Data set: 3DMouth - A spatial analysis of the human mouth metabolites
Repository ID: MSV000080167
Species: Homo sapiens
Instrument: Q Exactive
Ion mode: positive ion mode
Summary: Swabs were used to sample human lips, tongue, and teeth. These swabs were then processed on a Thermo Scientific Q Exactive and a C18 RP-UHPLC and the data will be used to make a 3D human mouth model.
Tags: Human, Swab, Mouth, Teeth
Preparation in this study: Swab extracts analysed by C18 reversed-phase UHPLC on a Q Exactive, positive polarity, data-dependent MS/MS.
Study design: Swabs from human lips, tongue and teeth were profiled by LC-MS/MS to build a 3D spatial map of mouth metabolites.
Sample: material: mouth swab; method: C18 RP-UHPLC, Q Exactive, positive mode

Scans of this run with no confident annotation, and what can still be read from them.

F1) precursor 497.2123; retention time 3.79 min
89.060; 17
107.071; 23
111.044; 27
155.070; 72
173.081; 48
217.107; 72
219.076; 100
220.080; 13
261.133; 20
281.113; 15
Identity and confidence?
Reads as magnesium adduct ion (MgC17H37N4O9S+).

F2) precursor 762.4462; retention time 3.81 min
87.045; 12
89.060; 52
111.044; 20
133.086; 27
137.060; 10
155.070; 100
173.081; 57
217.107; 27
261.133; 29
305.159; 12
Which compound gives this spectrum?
Fragments with one fitting formula: 89.060 C4H9O2+, 87.045 C4H7O2+. No formula scored well. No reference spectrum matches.

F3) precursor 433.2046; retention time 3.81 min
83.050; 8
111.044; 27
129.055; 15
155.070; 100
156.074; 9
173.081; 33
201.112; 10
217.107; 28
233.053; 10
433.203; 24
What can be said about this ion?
Tentatively 1,4,7,14,17,20-hexaoxacyclohexacosane-8,13,21,26-tetrone, O=C1CCCCC(=O)OCCOCCOC(=O)CCCCC(=O)OCCOCCO1 (C20H32O10, [M+H]+). Likely class: Carboxylic acids and derivatives.
Peaks: 83.050 C5H7O+ | 111.044 C6H7O2+ | 129.055 C6H9O3+ | 201.112 C10H17O4+ | 433.203 C20H33O10+ (precursor)
Chance of each structure for C20H32O10 [M+H]+: 1,4,7,14,17,20-hexaoxacyclohexacosane-8,13,21,26-tetrone, O=C1CCCCC(=O)OCCOCCOC(=O)CCCCC(=O)OCCOCCO1: 0.65 | other: 0.35

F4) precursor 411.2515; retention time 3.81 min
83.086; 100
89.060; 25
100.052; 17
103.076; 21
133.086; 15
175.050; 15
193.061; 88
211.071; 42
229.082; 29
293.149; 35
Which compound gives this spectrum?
Fragments with one fitting formula: 89.060 C4H9O2+, 83.086 C6H11+. Candidate ion formulas, none certain: C21H35N2O6+, score 0.14. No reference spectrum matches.

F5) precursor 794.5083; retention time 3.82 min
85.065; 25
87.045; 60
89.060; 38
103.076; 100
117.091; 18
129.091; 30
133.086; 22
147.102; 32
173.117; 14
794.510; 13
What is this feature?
Tentative composition C36H76NO17+.
Peaks: 85.065 C5H9O+ | 87.045 C4H7O2+ | 89.060 C4H9O2+ | 103.076 C5H11O2+ | 117.091 C6H13O2+ | 129.091 C7H13O2+ | 147.102 C7H15O3+ | 173.117 C9H17O3+ | 794.510 C36H76NO17+ (precursor)
Chance of each structure for C36H72O17 [M+NH4]+: C=CCOCCOCCOCCOCCOCCOCCOCCOCCOCCOCCOCCOCCOCCOCCOCCOCCOC: 0.39 | C=COCCCOCCOCCOCCOCCOCCOCCOCCOCCOCCOCCOCCOCCOCCOCCOCCOC: 0.06 | other: 0.55

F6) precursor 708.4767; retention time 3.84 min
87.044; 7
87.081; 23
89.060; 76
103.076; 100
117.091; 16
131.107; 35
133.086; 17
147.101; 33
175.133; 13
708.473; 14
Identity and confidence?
Ion C32H70NO15+, likely [M+NH4]+ of C32H66O15; structure open. Likely class: Organooxygen compounds.
Peaks: 87.044 C4H7O2+ | 87.081 C5H11O+ | 89.060 C4H9O2+ | 103.076 C5H11O2+ | 117.091 C6H13O2+ | 131.107 C7H15O2+ | 147.101 C7H15O3+ | 175.133 C9H19O3+ | 708.473 C32H70NO15+ (precursor)

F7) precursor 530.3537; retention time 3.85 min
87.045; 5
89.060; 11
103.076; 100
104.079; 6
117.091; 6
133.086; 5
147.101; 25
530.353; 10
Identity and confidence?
Tentatively C=CCOCCOCCOCCOCCOCCOCCOCCOCCOCCOCCOC (C24H48O11, [M+NH4]+). Likely class: Organooxygen compounds.
Peaks: 87.045 C4H7O2+ | 89.060 C4H9O2+ | 103.076 C5H11O2+ | 117.091 C6H13O2+ | 147.101 C7H15O3+ | 530.353 C24H52NO11+ (precursor)
Chance of each structure for C24H48O11 [M+NH4]+: C=CCOCCOCCOCCOCCOCCOCCOCCOCCOCCOCCOC: 0.55 | C=COCCCOCCOCCOCCOCCOCCOCCOCCOCCOCCOC: 0.03 | other: 0.42

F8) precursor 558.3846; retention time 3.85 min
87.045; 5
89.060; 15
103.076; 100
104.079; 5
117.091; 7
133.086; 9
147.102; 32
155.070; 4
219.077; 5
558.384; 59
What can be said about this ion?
Ion C26H56NO11+, likely [M+NH4]+ of C26H52O11; structure open.
Peaks: 87.045 C4H7O2+ | 89.060 C4H9O2+ | 103.076 C5H11O2+ | 117.091 C6H13O2+ | 147.102 C7H15O3+ | 558.384 C26H56NO11+ (precursor)
Chance of each structure: COCCOCCOCCOCCOCCOCCOCCOCCOCCCCC(=O)OC(C)(C)C as [M+NH4]+ (in silico): 0.08 | CCCNCCOCCOCCOCCOCCOCCOCCOCCOCCOCCOCCOC as [M+H]+: 0.07 | COCCOCCOCCOCCOCCOCCOCCOCCOC(C)C(=O)OC(C)CC(C)C as [M+NH4]+: 0.03 | other: 0.82

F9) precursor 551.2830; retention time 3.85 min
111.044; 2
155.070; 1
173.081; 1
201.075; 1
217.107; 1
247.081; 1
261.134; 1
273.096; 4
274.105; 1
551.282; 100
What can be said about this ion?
Ion C24H48KO11+, likely [M+K]+ of C24H48O11; structure open. This ion alone may not settle the call.
Peaks: 111.044 C6H7O2+ | 201.075 C9H13O5+ | 247.081 C10H15O7+ | 261.134 C12H21O6+ | 273.096 C12H17O7+ | 274.105 C12H18O7+• | 551.282 C24H48KO11+ (precursor)

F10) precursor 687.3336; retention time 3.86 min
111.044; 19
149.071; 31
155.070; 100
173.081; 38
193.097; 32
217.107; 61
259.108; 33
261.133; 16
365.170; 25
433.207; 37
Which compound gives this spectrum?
Tentative composition C32H51N2O14+.
Peaks: 111.044 C6H7O2+ | 149.071 C8H9N2O+ | 193.097 C10H13N2O2+ | 259.108 C14H15N2O3+ | 261.133 C12H21O6+ | 365.170 C18H25N2O6+

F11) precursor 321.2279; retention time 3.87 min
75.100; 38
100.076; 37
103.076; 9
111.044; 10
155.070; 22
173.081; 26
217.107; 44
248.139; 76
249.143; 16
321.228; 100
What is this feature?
Tentatively CCN(CC)C(=O)Nc1ccc(C)c(NC(=O)N(CC)CC)c1 or a related isomer (C17H28N4O2, [M+H]+).
Peaks: 100.076 C5H10NO+ | 103.076 C5H11O2+ | 111.044 C6H7O2+ | 248.139 C13H18N3O2+ (C4H11N lost) | 321.228 C17H29N4O2+ (precursor)
Chance of each structure for C17H28N4O2 [M+H]+: CCN(CC)C(=O)Nc1ccc(C)c(NC(=O)N(CC)CC)c1: 0.31 | CCN(CC)C(=O)Nc1cccc(NC(=O)N(CC)CC)c1C: 0.04 | other: 0.65

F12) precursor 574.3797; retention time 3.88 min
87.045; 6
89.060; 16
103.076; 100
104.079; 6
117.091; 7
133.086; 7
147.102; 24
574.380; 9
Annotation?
Tentatively C=CCOCCOCCOCCOCCOCCOCCOCCOCCOCCOCCOCCOC (C26H52O12, [M+NH4]+). Likely class: Organooxygen compounds.
Peaks: 87.045 C4H7O2+ | 89.060 C4H9O2+ | 103.076 C5H11O2+ | 117.091 C6H13O2+ | 147.102 C7H15O3+ | 574.380 C26H56NO12+ (precursor)
Chance of each structure for C26H52O12 [M+NH4]+: C=CCOCCOCCOCCOCCOCCOCCOCCOCCOCCOCCOCCOC: 0.50 | COCCOCCOCCOCCOCCOCCOCCOCCOCCOCCOC1CCCCO1: 0.06 | COCCOCCOCCOCCOCCOCCOCCOCCOCCOCCC(=O)OC(C)(C)C: 0.05 | other: 0.39

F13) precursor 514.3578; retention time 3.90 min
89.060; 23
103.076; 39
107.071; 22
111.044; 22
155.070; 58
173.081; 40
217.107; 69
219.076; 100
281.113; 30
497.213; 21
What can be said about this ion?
Fragments with one fitting formula: 107.071 C4H11O3+, 89.060 C4H9O2+. No formula scored well. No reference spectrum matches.

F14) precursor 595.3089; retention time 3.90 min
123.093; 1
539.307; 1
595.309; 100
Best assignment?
Composition C26H52KO12+; not identified further. This ion alone may not settle the call.

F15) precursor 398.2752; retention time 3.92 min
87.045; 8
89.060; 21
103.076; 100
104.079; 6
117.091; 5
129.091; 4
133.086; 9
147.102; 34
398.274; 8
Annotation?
Tentatively C=CCOCCOCCOCCOCCOCCOCCOCCOC (C18H36O8, [M+NH4]+). Likely class: Organooxygen compounds.
Peaks: 87.045 C4H7O2+ | 89.060 C4H9O2+ | 103.076 C5H11O2+ | 117.091 C6H13O2+ | 129.091 C7H13O2+ | 147.102 C7H15O3+ | 398.274 C18H40NO8+ (precursor)
Chance of each structure for C18H36O8 [M+NH4]+: C=CCOCCOCCOCCOCCOCCOCCOCCOC: 0.68 | other: 0.32

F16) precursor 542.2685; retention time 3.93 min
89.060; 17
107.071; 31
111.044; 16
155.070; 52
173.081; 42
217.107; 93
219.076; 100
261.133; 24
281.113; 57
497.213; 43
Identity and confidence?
Losses from the precursor: C2H7N to 497.213. Fragments with one fitting formula: 107.071 C4H11O3+, 89.060 C4H9O2+. No formula scored well. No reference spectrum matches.

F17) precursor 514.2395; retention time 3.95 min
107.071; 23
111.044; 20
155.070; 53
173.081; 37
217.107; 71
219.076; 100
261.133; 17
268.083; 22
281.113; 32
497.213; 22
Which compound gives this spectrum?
Tentative composition C23H36N3O10+.
Peaks: 107.071 C4H11O3+ | 111.044 C6H7O2+ | 219.076 C11H11N2O3+ | 261.133 C12H21O6+ | 268.083 C12H14NO6+ | 281.113 C13H17N2O5+ | 497.213 C23H33N2O10+ (NH3 lost)

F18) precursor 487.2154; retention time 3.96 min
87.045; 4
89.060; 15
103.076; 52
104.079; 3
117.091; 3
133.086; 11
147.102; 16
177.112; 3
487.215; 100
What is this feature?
Ion C21H36NaO11+, likely [M+Na]+ of C21H36O11; structure open. This ion alone may not settle the call.
Peaks: 87.045 C4H7O2+ | 89.060 C4H9O2+ | 103.076 C5H11O2+ | 117.091 C6H13O2+ | 147.102 C7H15O3+ | 177.112 C8H17O4+ | 487.215 C21H36NaO11+ (precursor)

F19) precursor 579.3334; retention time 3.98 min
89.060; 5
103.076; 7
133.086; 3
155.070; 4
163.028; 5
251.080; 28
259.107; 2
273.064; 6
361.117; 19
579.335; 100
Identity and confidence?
Tentative composition C26H52NaO12+.

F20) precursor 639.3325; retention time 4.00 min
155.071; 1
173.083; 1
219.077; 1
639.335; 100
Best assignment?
Tentative composition C28H56KO13+. This ion alone may not settle the call.

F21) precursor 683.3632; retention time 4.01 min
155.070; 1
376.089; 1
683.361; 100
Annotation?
Ion C30H60KO14+, likely [M+K]+ of C30H60O14; structure open. This ion alone may not settle the call.

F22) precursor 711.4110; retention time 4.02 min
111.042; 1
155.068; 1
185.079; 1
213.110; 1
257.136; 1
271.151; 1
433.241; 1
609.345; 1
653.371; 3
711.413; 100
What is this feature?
Tentative composition C32H64NaO15+.
Peaks: 111.042 C4H8NaO2+ | 185.079 C7H14NaO4+ | 213.110 C9H18NaO4+ | 257.136 C11H22NaO5+ | 271.151 C12H24NaO5+ | 433.241 C19H38NaO9+ | 711.413 C32H64NaO15+ (precursor)
Chance of each structure for C32H64O15 [M+Na]+: C=CCOCCOCCOCCOCCOCCOCCOCCOCCOCCOCCOCCOCCOCCOCCOC: 0.23 | other: 0.77

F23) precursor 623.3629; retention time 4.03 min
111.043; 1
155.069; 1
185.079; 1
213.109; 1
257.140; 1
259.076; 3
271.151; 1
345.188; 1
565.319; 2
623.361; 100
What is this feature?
Tentative composition C28H56NaO13+.
Peaks: 111.043 C6H7O2+ | 185.079 C7H14NaO4+ | 213.109 C9H18NaO4+ | 257.140 C13H21O5+ | 271.151 C12H24NaO5+ | 345.188 C15H30NaO7+ | 623.361 C28H56NaO13+ (precursor)
Chance of each structure for C28H56O13 [M+Na]+: C=CCOCCOCCOCCOCCOCCOCCOCCOCCOCCOCCOCCOCCOC: 0.18 | other: 0.82

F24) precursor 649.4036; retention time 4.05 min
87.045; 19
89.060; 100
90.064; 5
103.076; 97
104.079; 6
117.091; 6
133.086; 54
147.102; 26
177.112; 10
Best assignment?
Tentatively COCCOCCOCCOCCOCCOCCOCCOCCOCCOCCOCCOCCOCCOCCO (C29H60O15, [M+H]+).
Peaks: 87.045 C4H7O2+ | 89.060 C4H9O2+ | 103.076 C5H11O2+ | 117.091 C6H13O2+ | 147.102 C7H15O3+ | 177.112 C8H17O4+
Chance of each structure for C29H60O15 [M+H]+: COCCOCCOCCOCCOCCOCCOCCOCCOCCOCCOCCOCCOCCOCCO: 0.56 | other: 0.44

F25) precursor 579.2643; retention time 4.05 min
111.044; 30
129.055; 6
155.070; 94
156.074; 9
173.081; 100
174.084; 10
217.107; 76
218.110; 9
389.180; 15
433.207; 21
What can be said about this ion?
Ion C26H43O14+, likely [M+H]+ of C26H42O14; structure open.
Peaks: 111.044 C6H7O2+ | 129.055 C6H9O3+ | 389.180 C18H29O9+ | 433.207 C20H33O10+
Chance of each structure for C26H42O14 [M+H]+: O=C(O)CCCCC(=O)OCCOCCOC(=O)CCCCC(=O)OCCOCCOC(=O)CCCCC(=O)O (in silico): 0.18 | other: 0.82

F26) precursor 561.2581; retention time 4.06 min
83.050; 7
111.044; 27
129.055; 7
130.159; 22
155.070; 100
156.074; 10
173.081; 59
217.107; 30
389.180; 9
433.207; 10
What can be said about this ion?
Tentative composition C26H41O13+. This ion alone may not settle the call.
Peaks: 83.050 C5H7O+ | 111.044 C6H7O2+ | 129.055 C6H9O3+ | 389.180 C18H29O9+ | 433.207 C20H33O10+

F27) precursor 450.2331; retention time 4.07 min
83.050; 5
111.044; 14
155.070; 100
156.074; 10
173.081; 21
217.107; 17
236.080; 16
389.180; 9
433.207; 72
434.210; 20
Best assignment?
Likely 1,4,7,14,17,20-hexaoxacyclohexacosane-8,13,21,26-tetrone, O=C1CCCCC(=O)OCCOCCOC(=O)CCCCC(=O)OCCOCCO1 (C20H32O10, [M+NH4]+). Likely class: Carboxylic acids and derivatives.
Peaks: 83.050 C5H7O+ | 111.044 C6H7O2+ | 389.180 C18H29O9+ (C2H7NO lost) | 433.207 C20H33O10+ (NH3 lost)
Chance of each structure for C20H32O10 [M+NH4]+: 1,4,7,14,17,20-hexaoxacyclohexacosane-8,13,21,26-tetrone, O=C1CCCCC(=O)OCCOCCOC(=O)CCCCC(=O)OCCOCCO1: 0.74 | other: 0.26

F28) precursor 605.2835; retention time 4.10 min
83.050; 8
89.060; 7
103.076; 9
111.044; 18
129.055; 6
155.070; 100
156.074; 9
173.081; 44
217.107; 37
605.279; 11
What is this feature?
Tentative composition C28H45O14+. This scan alone may not settle the call.
Peaks: 83.050 C5H7O+ | 89.060 C4H9O2+ | 103.076 C5H11O2+ | 111.044 C6H7O2+ | 129.055 C6H9O3+ | 605.279 C28H45O14+ (precursor)

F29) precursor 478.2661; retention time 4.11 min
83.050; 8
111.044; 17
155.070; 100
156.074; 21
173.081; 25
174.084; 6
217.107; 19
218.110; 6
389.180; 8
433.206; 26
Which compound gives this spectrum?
Ion C22H40NO10+, likely [M+NH4]+ of C22H36O10; structure open. This scan alone may not settle the call.
Peaks: 83.050 C5H7O+ | 111.044 C6H7O2+ | 389.180 C18H29O9+ (C4H11NO lost) | 433.206 C20H33O10+ (C2H7N lost)

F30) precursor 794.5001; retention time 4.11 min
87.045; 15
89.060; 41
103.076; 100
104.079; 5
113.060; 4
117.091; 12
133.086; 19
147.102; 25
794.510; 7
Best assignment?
Fragments with one fitting formula: 89.060 C4H9O2+, 87.045 C4H7O2+. No formula scored well. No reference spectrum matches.
